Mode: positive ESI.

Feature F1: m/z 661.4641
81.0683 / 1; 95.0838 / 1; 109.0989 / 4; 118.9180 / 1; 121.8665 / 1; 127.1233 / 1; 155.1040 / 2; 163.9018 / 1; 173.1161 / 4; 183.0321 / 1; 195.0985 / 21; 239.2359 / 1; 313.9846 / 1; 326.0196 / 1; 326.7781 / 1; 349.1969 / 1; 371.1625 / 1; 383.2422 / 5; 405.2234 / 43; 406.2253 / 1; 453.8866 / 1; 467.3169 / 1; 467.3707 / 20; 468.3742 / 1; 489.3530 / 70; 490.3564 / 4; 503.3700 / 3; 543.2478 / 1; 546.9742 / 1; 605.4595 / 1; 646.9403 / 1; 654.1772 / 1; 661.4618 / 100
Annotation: Tentative composition C37H66NaO8+. Observed at 11.7 min.
Peak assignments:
- m/z 173.1161 C9H17O3+
- m/z 195.0985 C9H16NaO3+
- m/z 383.2422 C21H35O6+
- m/z 405.2234 C21H34NaO6+
- m/z 467.3707 C28H51O5+
- m/z 489.3530 C28H50NaO5+
- m/z 661.4618 C37H66NaO8+ precursor

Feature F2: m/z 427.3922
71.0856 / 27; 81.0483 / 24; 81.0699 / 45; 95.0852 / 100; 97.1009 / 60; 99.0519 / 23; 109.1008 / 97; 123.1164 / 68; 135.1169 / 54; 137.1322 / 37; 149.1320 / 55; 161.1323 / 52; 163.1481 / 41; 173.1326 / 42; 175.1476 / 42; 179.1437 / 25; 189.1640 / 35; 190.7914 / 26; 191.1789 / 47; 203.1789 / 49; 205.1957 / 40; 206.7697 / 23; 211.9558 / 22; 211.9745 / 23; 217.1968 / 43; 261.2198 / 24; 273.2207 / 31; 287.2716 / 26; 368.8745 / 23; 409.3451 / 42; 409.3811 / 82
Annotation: Ion C30H51O+, likely [M+H]+ of C30H50O; structure open. Observed at 11.1 min.
Peak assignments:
- m/z 71.0856 C5H11+
- m/z 81.0699 C6H9+
- m/z 95.0852 C7H11+
- m/z 97.1009 C7H13+
- m/z 109.1008 C8H13+
- m/z 123.1164 C9H15+
- m/z 135.1169 C10H15+
- m/z 137.1322 C10H17+
- m/z 149.1320 C11H17+
- m/z 161.1323 C12H17+
- m/z 163.1481 C12H19+
- m/z 173.1326 C13H17+
- m/z 175.1476 C13H19+
- m/z 189.1640 C14H21+
- m/z 191.1789 C14H23+
- m/z 203.1789 C15H23+
- m/z 261.2198 C18H29O+
- m/z 273.2207 C19H29O+
- m/z 287.2716 C21H35+
- m/z 409.3811 C30H49+ (H2O lost)
Candidates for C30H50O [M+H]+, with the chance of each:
- Citrostadienol, CC=C(CCC(C)C1CCC2C3=CCC4C(C)C(O)CCC4(C)C3CCC21C)C(C)C 41%
- cycloartenol, CC(C)=CCCC(C)C1CCC2(C)C3CCC4C(C)(C)C(O)CCC45CC35CCC12C 15%
- Butyrospermol, CC(C)=CCCC(C)C1CCC2(C)C3=CCC4C(C)(C)C(O)CCC4(C)C3CCC12C 6%
- CC=C(CCC(C)C1CCC2C1(C)CCC1C3(C)CCC(O)CC3=CCC12C)C(C)C 4%
- 24E-propylidenecholesterol, CCC=C(CCC(C)C1CCC2C3CC=C4CC(O)CCC4(C)C3CCC12C)C(C)C 4%
- other 30%

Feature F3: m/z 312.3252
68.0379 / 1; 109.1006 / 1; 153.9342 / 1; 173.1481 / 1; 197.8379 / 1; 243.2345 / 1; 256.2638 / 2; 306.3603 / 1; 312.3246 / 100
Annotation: Tentative composition C20H42NO+. Observed at 11.3 min.

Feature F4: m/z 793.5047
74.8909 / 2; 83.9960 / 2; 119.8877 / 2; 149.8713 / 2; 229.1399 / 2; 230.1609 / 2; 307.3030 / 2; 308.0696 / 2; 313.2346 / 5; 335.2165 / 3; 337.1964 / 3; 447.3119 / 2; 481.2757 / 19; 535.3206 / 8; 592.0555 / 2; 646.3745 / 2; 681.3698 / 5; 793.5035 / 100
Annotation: Ion C42H74NaO12+, likely [M+Na]+ of C42H74O12; structure open. Observed at 11.4 min.
Peak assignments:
- m/z 229.1399 C10H22NaO4+
- m/z 313.2346 C16H34NaO4+
- m/z 337.1964 C17H30NaO5+
- m/z 481.2757 C24H42NaO8+
- m/z 535.3206 C28H48NaO8+
- m/z 793.5035 C42H74NaO12+ precursor
Candidates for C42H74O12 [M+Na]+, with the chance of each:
- CCCCC(CC)COC(=O)CCCCC(=O)OCC(C)COC(=O)CCCCC(=O)OCC(C)COC(=O)CCCCC(=O)OCC(CC)CCCC (in silico) 10%
- other 90%

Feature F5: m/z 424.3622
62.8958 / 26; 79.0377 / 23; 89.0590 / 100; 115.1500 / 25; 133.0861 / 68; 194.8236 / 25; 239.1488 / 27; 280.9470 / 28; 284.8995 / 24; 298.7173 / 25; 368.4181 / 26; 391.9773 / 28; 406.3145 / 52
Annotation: Likely Laureth-5, CCCCCCCCCCCCOCCOCCOCCOCCOCCO or a close isomer (C22H46O6, [M+NH4]+). Observed at 10.8 min.

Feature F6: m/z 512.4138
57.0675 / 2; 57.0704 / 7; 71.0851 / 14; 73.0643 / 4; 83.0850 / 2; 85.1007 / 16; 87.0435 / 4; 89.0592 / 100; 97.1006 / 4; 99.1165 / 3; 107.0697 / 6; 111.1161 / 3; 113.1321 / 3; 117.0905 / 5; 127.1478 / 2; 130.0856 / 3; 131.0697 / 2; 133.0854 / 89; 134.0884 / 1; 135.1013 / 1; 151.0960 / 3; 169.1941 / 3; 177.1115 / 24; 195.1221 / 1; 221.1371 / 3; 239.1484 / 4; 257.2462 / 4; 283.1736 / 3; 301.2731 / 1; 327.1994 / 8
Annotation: Tentatively Dodecylheptaglycol, CCCCCCCCCCCCOCCOCCOCCOCCOCCOCCOCCO or a related isomer (C26H54O8, [M+NH4]+). Class: Organooxygen compounds. Observed at 10.9 min.
Peak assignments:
- m/z 57.0704 C4H9+
- m/z 71.0851 C5H11+
- m/z 85.1007 C6H13+
- m/z 87.0435 C4H7O2+
- m/z 89.0592 C4H9O2+
- m/z 107.0697 C4H11O3+
- m/z 117.0905 C6H13O2+
- m/z 133.0854 C6H13O3+
- m/z 177.1115 C8H17O4+
- m/z 327.1994 C14H31O8+
Candidates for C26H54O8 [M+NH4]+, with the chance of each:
- Dodecylheptaglycol, CCCCCCCCCCCCOCCOCCOCCOCCOCCOCCOCCO 69%
- other 31%

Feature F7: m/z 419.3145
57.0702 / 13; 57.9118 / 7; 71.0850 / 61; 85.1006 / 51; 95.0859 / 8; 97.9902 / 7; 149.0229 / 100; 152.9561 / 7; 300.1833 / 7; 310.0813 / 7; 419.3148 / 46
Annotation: Candidate ion formulas, none certain: C26H43O4+ 0.87. Top candidate: [M+H]+ of C26H42O4. Assuming C26H43O4+: fragment formulas: 149.0229 C8H5O3+, 95.0859 C7H11+, 85.1006 C6H13+, 71.0850 C5H11+, 57.0702 C4H9+. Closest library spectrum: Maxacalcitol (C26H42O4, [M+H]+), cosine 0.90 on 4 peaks; too weak to name it. Observed at 11.5 min.

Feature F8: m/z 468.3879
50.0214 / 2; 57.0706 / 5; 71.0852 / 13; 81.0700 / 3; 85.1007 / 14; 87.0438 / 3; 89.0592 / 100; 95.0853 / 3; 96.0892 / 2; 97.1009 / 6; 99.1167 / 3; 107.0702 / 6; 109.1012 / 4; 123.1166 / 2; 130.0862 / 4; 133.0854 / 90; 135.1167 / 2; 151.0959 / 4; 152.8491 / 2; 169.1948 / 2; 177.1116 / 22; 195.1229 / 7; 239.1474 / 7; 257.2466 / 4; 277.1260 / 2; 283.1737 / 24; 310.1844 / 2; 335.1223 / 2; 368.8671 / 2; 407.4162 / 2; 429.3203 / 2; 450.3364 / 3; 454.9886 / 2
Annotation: Ion C24H54NO7+, likely [M+NH4]+ of C24H50O7; structure open. Class: Organooxygen compounds. Observed at 10.9 min.
Peak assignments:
- m/z 57.0706 C4H9+
- m/z 71.0852 C5H11+
- m/z 85.1007 C6H13+
- m/z 97.1009 C7H13+
- m/z 107.0702 C4H11O3+
- m/z 195.1229 C8H19O5+
- m/z 239.1474 C10H23O6+
- m/z 283.1737 C12H27O7+
Candidates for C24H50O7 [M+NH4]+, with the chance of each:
- Hexaethylene glycol monododecyl ether, CCCCCCCCCCCCOCCOCCOCCOCCOCCOCCO 38%
- CCCCCCCCCCC(C)OCCOCCOCCOCCOCCOCCO (in silico) 5%
- other 57%

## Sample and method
Source given for the study: environmental samples
Instrument: LTQ Orbitrap Elite
Method: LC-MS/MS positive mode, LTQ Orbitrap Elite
Material: aerosol
Site: Imperial Beach
Latitude and longitude as deposited: 32.58 N, 117.13 W
Setting: coastal air
Project: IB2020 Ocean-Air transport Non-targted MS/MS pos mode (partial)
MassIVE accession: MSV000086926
